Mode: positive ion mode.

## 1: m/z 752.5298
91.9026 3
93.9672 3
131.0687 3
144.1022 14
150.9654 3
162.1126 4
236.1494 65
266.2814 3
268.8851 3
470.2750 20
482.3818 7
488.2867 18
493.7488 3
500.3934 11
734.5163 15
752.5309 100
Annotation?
Formula candidates: C40H75NNaO10+ (score 0.83, explains 73%). Top candidate: [M+Na]+ of C40H75NO10. Under C40H75NNaO10+: main product ions: 734.5163 C40H73NNaO9+, 488.2867 C24H42NO9+, 482.3818 C26H53NNaO5+, 236.1494 C10H22NO5+, 162.1126 C7H16NO3+, 144.1022 C7H14NO2+. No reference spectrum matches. Eluted at 399 s.

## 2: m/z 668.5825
79.0149 2
84.0810 2
85.1012 3 C6H13+
91.9046 3
144.1023 7 C7H14NO2+
162.1130 5 C7H16NO3+
210.1606 2
268.0383 2
281.2483 2
349.2448 2
377.9641 2
432.3692 67 C24H50NO5+
441.3128 2
444.3683 6 C25H50NO5+
446.3840 30 C25H52NO5+
458.3885 8
474.8513 2
668.5839 100 C40H78NO6+ (precursor)
What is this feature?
Tentative composition C40H78NO6+. Estimated probability 0.54. Eluted at 386 s.

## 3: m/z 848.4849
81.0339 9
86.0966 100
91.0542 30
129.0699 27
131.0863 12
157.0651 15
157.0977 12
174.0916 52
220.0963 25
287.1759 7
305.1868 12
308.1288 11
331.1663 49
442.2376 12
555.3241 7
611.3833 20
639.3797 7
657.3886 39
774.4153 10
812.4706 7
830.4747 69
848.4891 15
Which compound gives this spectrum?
Neutral losses: H2O to 830.4747. Fragments with one fitting formula: 157.0977 C7H13N2O2+, 131.0863 C10H11+, 129.0699 C10H9+, 91.0542 C7H7+, 86.0966 C5H12N+, 81.0339 C5H5O+. No formula scored well. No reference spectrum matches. Eluted at 386 s.

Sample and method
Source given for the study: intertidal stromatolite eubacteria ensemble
Acquired on: Q Exactive
Study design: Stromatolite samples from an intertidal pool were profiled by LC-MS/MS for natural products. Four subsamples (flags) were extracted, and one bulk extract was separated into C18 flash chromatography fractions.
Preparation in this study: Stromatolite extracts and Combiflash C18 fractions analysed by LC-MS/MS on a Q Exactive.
Setting: intertidal pool
Dataset: South African Stromatolites 03/18 Scoenmakerskop
